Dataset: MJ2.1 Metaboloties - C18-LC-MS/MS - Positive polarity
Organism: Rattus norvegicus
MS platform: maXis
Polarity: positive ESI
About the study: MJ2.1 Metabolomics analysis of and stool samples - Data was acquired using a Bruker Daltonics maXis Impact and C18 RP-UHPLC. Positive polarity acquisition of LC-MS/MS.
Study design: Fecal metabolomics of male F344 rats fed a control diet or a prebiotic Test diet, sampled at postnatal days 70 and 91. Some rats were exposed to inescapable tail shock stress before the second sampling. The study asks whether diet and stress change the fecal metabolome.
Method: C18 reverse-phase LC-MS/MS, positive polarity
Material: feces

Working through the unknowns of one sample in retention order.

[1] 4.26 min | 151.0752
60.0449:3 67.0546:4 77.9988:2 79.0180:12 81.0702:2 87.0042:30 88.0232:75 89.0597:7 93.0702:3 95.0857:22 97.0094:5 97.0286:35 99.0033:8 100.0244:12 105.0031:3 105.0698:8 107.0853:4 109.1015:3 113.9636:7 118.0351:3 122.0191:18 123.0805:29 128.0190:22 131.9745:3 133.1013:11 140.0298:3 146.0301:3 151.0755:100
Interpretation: Ion formula C9H11O2+; adduct and structure open. This scan alone may not settle the call.

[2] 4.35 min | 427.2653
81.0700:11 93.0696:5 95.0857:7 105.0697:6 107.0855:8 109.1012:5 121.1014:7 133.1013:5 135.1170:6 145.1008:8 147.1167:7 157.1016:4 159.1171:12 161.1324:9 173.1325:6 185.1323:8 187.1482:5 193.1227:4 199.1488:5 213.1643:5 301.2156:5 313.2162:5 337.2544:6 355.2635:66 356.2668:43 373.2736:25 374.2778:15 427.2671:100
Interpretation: Low-mass fragments fit 173.1325 C13H17+, 161.1324 C12H17+, 159.1171 C12H15+, 157.1016 C12H13+, 147.1167 C11H15+, 145.1008 C11H13+, 135.1170 C10H15+, 133.1013 C10H13+, 121.1014 C9H13+, 109.1012 C8H13+, 107.0855 C8H11+, 105.0697 C8H9+, 95.0857 C7H11+, 93.0696 C7H9+, 81.0700 C6H9+.

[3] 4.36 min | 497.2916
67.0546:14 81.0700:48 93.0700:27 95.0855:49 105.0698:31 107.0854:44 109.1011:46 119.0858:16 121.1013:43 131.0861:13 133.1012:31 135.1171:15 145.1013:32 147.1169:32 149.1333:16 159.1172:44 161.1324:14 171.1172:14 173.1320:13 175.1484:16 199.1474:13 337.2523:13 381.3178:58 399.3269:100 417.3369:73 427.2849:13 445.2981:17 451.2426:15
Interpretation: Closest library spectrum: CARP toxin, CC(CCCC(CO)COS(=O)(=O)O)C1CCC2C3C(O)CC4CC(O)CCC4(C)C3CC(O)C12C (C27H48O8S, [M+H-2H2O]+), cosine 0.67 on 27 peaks; too weak to name it. Tentative formulas, best first: C27H45O6S+ 0.44. Mass differences fit SO3 to 417.3369. Low-mass fragments fit 173.1320 C13H17+, 171.1172 C13H15+, 161.1324 C12H17+, 159.1172 C12H15+, 149.1333 C11H17+, 147.1169 C11H15+, 145.1013 C11H13+, 135.1171 C10H15+, 133.1012 C10H13+, 131.0861 C10H11+, 121.1013 C9H13+, 119.0858 C9H11+, 109.1011 C8H13+, 107.0854 C8H11+, 105.0698 C8H9+, 95.0855 C7H11+, 93.0700 C7H9+, 81.0700 C6H9+, 67.0546 C5H7+.

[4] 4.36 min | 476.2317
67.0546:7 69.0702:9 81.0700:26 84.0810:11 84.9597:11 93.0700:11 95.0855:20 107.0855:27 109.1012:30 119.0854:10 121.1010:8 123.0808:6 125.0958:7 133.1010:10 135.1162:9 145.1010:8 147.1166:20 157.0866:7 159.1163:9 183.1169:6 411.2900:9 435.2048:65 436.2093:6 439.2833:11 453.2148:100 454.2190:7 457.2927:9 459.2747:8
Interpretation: Low-mass fragments fit 159.1163 C12H15+, 157.0866 C8H13O3+, 147.1166 C11H15+, 145.1010 C11H13+, 135.1162 C10H15+, 133.1010 C10H13+, 123.0808 C8H11O+, 121.1010 C9H13+, 119.0854 C9H11+, 109.1012 C8H13+, 107.0855 C8H11+, 95.0855 C7H11+, 93.0700 C7H9+, 84.0810 C5H10N+, 81.0700 C6H9+, 69.0702 C5H9+, 67.0546 C5H7+.

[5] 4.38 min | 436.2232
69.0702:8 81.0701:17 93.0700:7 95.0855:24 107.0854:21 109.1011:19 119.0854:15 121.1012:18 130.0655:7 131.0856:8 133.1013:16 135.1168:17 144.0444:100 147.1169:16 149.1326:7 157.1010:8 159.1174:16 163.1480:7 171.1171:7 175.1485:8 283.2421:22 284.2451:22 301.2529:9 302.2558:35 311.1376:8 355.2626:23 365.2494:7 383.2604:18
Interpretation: Low-mass fragments fit 171.1171 C13H15+, 163.1480 C12H19+, 159.1174 C12H15+, 157.1010 C12H13+, 149.1326 C11H17+, 147.1169 C11H15+, 135.1168 C10H15+, 133.1013 C10H13+, 131.0856 C10H11+, 130.0655 C9H8N+, 121.1012 C9H13+, 119.0854 C9H11+, 109.1011 C8H13+, 107.0854 C8H11+, 95.0855 C7H11+, 93.0700 C7H9+, 81.0701 C6H9+, 69.0702 C5H9+.

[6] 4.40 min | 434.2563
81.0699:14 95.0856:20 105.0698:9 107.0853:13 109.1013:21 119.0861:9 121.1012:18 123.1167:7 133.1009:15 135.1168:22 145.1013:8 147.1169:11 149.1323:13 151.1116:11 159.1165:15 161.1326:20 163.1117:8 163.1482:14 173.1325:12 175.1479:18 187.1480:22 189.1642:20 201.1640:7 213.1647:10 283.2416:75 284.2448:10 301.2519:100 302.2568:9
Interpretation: Tentative formulas, best first: C24H37ClN3O2+ 0.09. Low-mass fragments fit 173.1325 C13H17+, 163.1482 C12H19+, 161.1326 C12H17+, 159.1165 C12H15+, 149.1323 C11H17+, 147.1169 C11H15+, 145.1013 C11H13+, 135.1168 C10H15+, 133.1009 C10H13+, 123.1167 C9H15+, 121.1012 C9H13+, 119.0861 C9H11+, 109.1013 C8H13+, 107.0853 C8H11+, 105.0698 C8H9+, 95.0856 C7H11+, 81.0699 C6H9+.

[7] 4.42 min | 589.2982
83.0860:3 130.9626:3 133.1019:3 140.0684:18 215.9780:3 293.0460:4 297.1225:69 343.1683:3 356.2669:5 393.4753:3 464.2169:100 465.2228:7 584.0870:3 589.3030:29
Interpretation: C33H41N4O6+; most likely C33H40N4O6 as [M+H]+. No structure assigned. Class: Tetrapyrroles and derivatives. Confidence 0.78.
Fragment ions: 589.3030 = C33H41N4O6+ (precursor); 464.2169 = C26H30N3O5+; 297.1225 = C17H17N2O3+; 140.0684 = C5H8N4O+•
Chance of each structure for C33H40N4O6 [M+H]+: C=CC1=C(C)C(C=c2[nH]c(=Cc3[nH]c(CC4NC(=O)C(C)C4CC)c(C)c3CCC(=O)O)c(CCC(=O)O)c2C)=NC1=O 0.44; not listed 0.56

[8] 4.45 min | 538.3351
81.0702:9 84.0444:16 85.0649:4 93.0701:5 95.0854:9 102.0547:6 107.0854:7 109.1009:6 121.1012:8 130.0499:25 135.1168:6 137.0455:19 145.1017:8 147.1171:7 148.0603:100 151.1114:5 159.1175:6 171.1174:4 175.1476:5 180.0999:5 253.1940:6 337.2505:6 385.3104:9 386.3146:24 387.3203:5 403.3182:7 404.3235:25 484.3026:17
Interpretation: C29H48NO8+; most likely C29H47NO8 as [M+H]+. No structure assigned. Class: Steroids and steroid derivatives. Confidence 0.87.
Fragment ions: 484.3026 = C26H44O8+•; 385.3104 = C26H41O2+; 253.1940 = C19H25+; 175.1476 = C13H19+; 171.1174 = C13H15+; 159.1175 = C12H15+; 151.1114 = C10H15O+; 148.0603 = C5H10NO4+; 147.1171 = C11H15+; 145.1017 = C11H13+; 137.0455 = C4H9O5+; 135.1168 = C10H15+; 130.0499 = C5H8NO3+; 121.1012 = C9H13+; 109.1009 = C8H13+; 107.0854 = C8H11+; 102.0547 = C4H8NO2+; 95.0854 = C7H11+; 93.0701 = C7H9+; 85.0649 = C5H9O+; 84.0444 = C4H6NO+; 81.0702 = C6H9+

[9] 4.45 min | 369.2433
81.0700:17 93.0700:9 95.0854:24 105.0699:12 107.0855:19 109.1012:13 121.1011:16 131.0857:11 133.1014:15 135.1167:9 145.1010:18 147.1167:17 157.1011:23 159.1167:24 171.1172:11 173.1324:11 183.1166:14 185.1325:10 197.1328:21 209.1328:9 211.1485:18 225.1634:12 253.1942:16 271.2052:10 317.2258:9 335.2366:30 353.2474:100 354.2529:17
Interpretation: Ion formula probably C24H33O3+. Another ion of the same compound would help confirm this. Confidence 0.88.
Fragment ions: 271.2052 = C19H27O+ (loss of C5H6O2); 253.1942 = C19H25+; 225.1634 = C17H21+; 211.1485 = C16H19+; 209.1328 = C16H17+; 197.1328 = C15H17+; 185.1325 = C14H17+; 183.1166 = C14H15+; 173.1324 = C13H17+; 171.1172 = C13H15+; 159.1167 = C12H15+; 157.1011 = C12H13+; 147.1167 = C11H15+; 145.1010 = C11H13+; 135.1167 = C10H15+; 133.1014 = C10H13+; 131.0857 = C10H11+; 121.1011 = C9H13+; 109.1012 = C8H13+; 107.0855 = C8H11+; 105.0699 = C8H9+; 95.0854 = C7H11+; 93.0700 = C7H9+; 81.0700 = C6H9+

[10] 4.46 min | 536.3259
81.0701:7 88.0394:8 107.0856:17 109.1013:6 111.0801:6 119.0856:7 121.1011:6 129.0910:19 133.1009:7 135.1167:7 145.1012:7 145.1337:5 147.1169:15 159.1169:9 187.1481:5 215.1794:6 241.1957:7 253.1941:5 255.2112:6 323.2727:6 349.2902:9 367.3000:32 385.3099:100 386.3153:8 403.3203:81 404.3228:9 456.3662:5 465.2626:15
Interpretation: Ion formula probably C26H50NO8S+.

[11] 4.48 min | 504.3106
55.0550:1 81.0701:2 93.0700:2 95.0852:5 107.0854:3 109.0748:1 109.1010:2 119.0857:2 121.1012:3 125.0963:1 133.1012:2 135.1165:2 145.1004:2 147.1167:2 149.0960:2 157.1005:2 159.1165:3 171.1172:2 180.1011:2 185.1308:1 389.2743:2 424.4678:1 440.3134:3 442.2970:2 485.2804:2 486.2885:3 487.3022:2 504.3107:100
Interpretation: C27H47NNaO4S+; most likely C27H47NO4S as [M+Na]+. No structure assigned. Class: Steroids and steroid derivatives. Another ion of the same compound would help confirm this. Confidence 0.89.
Fragment ions: 504.3107 = C27H47NNaO4S+ (precursor); 440.3134 = C26H43NNaO3+ (loss of CH4OS); 180.1011 = C10H14NO2+; 171.1172 = C13H15+; 159.1165 = C12H15+; 157.1005 = C12H13+; 149.0960 = C10H13O+; 147.1167 = C11H15+; 145.1004 = C11H13+; 135.1165 = C10H15+; 133.1012 = C10H13+; 125.0963 = C8H13O+; 121.1012 = C9H13+; 119.0857 = C9H11+; 109.1010 = C8H13+; 107.0854 = C8H11+; 95.0852 = C7H11+; 93.0700 = C7H9+; 81.0701 = C6H9+; 55.0550 = C4H7+

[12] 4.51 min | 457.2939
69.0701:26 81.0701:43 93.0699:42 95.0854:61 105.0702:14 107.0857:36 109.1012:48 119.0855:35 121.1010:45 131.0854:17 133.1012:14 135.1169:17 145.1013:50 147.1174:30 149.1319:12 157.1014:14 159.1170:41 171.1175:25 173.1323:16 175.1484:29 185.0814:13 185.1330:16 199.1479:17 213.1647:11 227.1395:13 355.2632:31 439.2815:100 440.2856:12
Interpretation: Ion formula probably C28H41O5+. This scan alone may not settle the call. Confidence 0.77.
Fragment ions: 355.2632 = C24H35O2+; 213.1647 = C16H21+; 199.1479 = C15H19+; 185.1330 = C14H17+; 185.0814 = C9H13O4+; 175.1484 = C13H19+; 173.1323 = C13H17+; 171.1175 = C13H15+; 159.1170 = C12H15+; 157.1014 = C12H13+; 149.1319 = C11H17+; 147.1174 = C11H15+; 145.1013 = C11H13+; 135.1169 = C10H15+; 133.1012 = C10H13+; 131.0854 = C10H11+; 121.1010 = C9H13+; 119.0855 = C9H11+; 109.1012 = C8H13+; 107.0857 = C8H11+; 105.0702 = C8H9+; 95.0854 = C7H11+; 93.0699 = C7H9+; 81.0701 = C6H9+; 69.0701 = C5H9+

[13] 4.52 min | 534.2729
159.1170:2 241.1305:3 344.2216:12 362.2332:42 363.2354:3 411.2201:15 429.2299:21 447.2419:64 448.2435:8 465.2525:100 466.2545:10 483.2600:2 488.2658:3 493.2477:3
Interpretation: Tentative formulas, best first: C25H44NO9S+ 0.62. The first would be C25H43NO9S as [M+H]+. Assuming C25H44NO9S+: fragment formulas: 465.2525 C22H41O8S+, 447.2419 C22H39O7S+, 429.2299 C22H37O6S+, 411.2201 C22H35O5S+, 362.2332 C21H32NO4+.

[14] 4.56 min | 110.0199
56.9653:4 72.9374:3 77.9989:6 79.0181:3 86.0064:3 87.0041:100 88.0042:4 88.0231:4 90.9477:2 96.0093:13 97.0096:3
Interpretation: Likely magnesium adduct ion: MgC2H4N3O+. This scan alone may not settle the call. Confidence 0.90.

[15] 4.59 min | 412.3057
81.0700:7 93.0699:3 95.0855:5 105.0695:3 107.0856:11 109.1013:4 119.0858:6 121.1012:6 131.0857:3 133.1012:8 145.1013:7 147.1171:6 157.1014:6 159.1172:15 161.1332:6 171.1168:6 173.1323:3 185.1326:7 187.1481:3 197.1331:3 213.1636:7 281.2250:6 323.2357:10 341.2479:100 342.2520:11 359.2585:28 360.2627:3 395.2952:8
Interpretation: Tentatively Norcholic acid, CC(CC(=O)O)C1CCC2C3C(O)CC4CC(O)CCC4(C)C3CC(O)C12C (C23H38O5, [M+NH4]+). Class: Steroids and steroid derivatives. Confidence 0.52.
Fragment ions: 359.2585 = C23H35O3+ (loss of 2 H2O + NH3); 341.2479 = C23H33O2+ (loss of H9NO3); 323.2357 = C23H31O+ (loss of H11NO4); 213.1636 = C16H21+; 185.1326 = C14H17+; 171.1168 = C13H15+; 161.1332 = C12H17+; 159.1172 = C12H15+; 157.1014 = C12H13+; 147.1171 = C11H15+; 145.1013 = C11H13+; 133.1012 = C10H13+; 121.1012 = C9H13+; 119.0858 = C9H11+; 107.0856 = C8H11+; 95.0855 = C7H11+; 81.0700 = C6H9+
Chance of each structure for C23H38O5 [M+NH4]+: Norcholic acid, CC(CC(=O)O)C1CCC2C3C(O)CC4CC(O)CCC4(C)C3CC(O)C12C 0.52; CC(CCC(=O)O)C1CCC2C1C(O)CC1C2C(O)CC2CC(O)CCC21C 0.08; CC(CCC(=O)O)C1CCC2C3C(O)CC4CC(O)CCC4C3CC(O)C12C 0.05; Noravicholic acid, CC(CC(=O)O)C1C(O)CC2C3C(O)CC4CC(O)CCC4(C)C3CCC21C 0.04; CC(CCC(=O)O)C1C(O)CC2C1CCC1C2C(O)CC2CC(O)CCC21C 0.04; not listed 0.27

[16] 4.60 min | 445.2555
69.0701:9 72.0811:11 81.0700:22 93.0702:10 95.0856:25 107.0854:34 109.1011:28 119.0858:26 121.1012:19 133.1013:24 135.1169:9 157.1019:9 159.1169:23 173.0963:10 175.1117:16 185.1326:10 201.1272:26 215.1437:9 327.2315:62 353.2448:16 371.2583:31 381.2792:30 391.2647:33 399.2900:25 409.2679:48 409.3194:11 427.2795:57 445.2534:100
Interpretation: Low-mass fragments fit 159.1169 C12H15+, 157.1019 C12H13+, 135.1169 C10H15+, 133.1013 C10H13+, 121.1012 C9H13+, 119.0858 C9H11+, 109.1011 C8H13+, 107.0854 C8H11+, 95.0856 C7H11+, 93.0702 C7H9+, 81.0700 C6H9+, 72.0811 C4H10N+, 69.0701 C5H9+.

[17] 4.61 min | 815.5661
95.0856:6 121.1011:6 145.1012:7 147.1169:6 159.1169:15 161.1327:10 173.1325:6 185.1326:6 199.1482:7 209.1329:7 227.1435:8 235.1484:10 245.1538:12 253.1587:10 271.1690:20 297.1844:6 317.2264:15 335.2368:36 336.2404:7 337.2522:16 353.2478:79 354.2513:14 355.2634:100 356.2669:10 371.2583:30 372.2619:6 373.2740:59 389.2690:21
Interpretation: Low-mass fragments fit 173.1325 C13H17+, 161.1327 C12H17+, 159.1169 C12H15+, 147.1169 C11H15+, 145.1012 C11H13+, 121.1011 C9H13+, 95.0856 C7H11+.

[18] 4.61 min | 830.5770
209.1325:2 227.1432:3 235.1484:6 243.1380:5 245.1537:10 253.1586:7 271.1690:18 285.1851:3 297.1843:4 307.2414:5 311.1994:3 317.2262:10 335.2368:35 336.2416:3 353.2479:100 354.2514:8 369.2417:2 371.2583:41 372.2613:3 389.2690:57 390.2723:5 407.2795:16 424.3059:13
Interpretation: Likely 3-Dehydrocholic acid, CC(CCC(=O)O)C1CCC2C3C(O)CC4CC(=O)CCC4(C)C3CC(O)C12C or a close isomer (C24H38O5, [2M+NH4]+). Class: Steroids and steroid derivatives. Another ion of the same compound would help confirm this. Confidence 0.82.
Fragment ions: 424.3059 = C24H42NO5+; 407.2795 = C24H39O5+; 389.2690 = C24H37O4+; 371.2583 = C24H35O3+; 353.2479 = C24H33O2+; 335.2368 = C24H31O+; 317.2262 = C24H29+; 307.2414 = C23H31+; 297.1843 = C20H25O2+; 271.1690 = C18H23O2+; 253.1586 = C18H21O+; 245.1537 = C16H21O2+; 243.1380 = C16H19O2+; 235.1484 = C18H19+

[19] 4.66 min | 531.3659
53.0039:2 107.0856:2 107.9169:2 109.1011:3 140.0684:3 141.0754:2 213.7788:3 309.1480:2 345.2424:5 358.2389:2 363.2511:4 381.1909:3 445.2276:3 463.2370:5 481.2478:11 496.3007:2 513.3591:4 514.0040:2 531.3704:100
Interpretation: Low-mass fragments fit 109.1011 C8H13+, 107.0856 C8H11+.
